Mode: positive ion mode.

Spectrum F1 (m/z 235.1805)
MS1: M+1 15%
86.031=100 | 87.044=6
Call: Tentative composition C14H23N2O+. Much of the strong signal is not assigned to this ion. Observed at 37.5 min. Collision energy 35.

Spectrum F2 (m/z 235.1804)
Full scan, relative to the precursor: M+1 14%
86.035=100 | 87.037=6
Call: Tentative composition C14H23N2O+. Much of the strong signal is not assigned to this ion. Observed at 37.6 min. Collision energy 35.

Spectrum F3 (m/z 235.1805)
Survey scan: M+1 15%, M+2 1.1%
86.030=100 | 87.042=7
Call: Tentative composition C14H23N2O+. Much of the strong signal is not assigned to this ion. Observed at 37.7 min. Collision energy 35.

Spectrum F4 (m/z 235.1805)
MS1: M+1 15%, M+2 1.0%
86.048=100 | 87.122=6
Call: Tentative composition C14H23N2O+. Observed at 37.7 min. Collision energy 35.

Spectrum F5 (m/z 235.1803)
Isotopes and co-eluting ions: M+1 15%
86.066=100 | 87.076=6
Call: Tentative composition C14H23N2O+. Much of the strong signal is not assigned to this ion. Observed at 37.8 min. Collision energy 35.

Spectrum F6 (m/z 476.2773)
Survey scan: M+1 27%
335.260=100 <C21H35O3+> | 458.118=4
Call: Tentative composition C23H43NO7P+. This scan alone may not settle the call. Observed at 37.8 min. Collision energy 35.

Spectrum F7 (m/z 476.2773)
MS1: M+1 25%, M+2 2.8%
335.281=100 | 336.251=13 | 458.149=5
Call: Tentative composition C23H43NO7P+. This scan alone may not settle the call. Observed at 37.9 min. Collision energy 35.

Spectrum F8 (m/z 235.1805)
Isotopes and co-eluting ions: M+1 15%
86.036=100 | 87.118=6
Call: Tentative composition C14H23N2O+. Much of the strong signal is not assigned to this ion. Observed at 37.9 min. Collision energy 35.

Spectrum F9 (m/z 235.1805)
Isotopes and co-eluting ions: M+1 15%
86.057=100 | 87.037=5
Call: Tentative composition C14H23N2O+. Much of the strong signal is not assigned to this ion. Observed at 38.0 min. Collision energy 35.

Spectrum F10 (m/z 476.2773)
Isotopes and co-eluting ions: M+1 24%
335.255=100 <C21H35O3+> | 458.125=4
Call: Tentative composition C23H43NO7P+. This scan alone may not settle the call. Observed at 38.0 min. Collision energy 35.

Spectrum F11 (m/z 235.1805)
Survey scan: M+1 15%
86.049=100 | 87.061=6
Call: Tentative composition C14H23N2O+. Observed at 38.1 min. Collision energy 35.

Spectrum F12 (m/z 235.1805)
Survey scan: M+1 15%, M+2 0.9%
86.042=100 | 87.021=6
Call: Tentative composition C14H23N2O+. Much of the strong signal is not assigned to this ion. Observed at 38.1 min. Collision energy 35.

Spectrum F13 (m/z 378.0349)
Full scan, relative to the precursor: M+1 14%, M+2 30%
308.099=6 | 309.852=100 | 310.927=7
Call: Likely inorganic or metal-containing ion. This scan alone may not settle the call. Observed at 38.2 min. Collision energy 35.

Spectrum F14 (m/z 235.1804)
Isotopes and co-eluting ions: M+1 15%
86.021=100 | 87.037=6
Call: Tentative composition C14H23N2O+. Much of the strong signal is not assigned to this ion. Observed at 38.2 min. Collision energy 35.

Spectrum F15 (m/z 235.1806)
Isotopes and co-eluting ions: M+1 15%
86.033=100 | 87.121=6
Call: Tentative composition C14H23N2O+. Much of the strong signal is not assigned to this ion. Observed at 38.3 min. Collision energy 35.

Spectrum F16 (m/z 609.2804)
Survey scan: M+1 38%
195.033=18 | 196.169=6 <C12H22NO+> | 224.229=3 | 236.151=7 <C10H22NO5+> | 365.181=8 <C16H29O9+> | 366.264=12 | 368.202=6 <C26H26NO+> | 369.189=8 | 397.206=62 | 398.241=100 | 435.261=3 | 436.162=12 <C21H26NO9+> | 437.167=15 | 448.213=78 <C27H30NO5+> | 449.213=90 | 577.496=10 | 578.305=30 | 592.312=5 | 593.374=3
Call: Tentative composition C33H41N2O9+. Observed at 38.4 min. Collision energy 35.

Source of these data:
Listed for the study as a whole: Jatropha curcas, blank sample
Mass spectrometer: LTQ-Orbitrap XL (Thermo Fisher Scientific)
Sample metadata: tissue: fruit; organism: Jatropha curcas; isolate: KDRI2022_SE15_JC0004; dev stage: stage 4
Project: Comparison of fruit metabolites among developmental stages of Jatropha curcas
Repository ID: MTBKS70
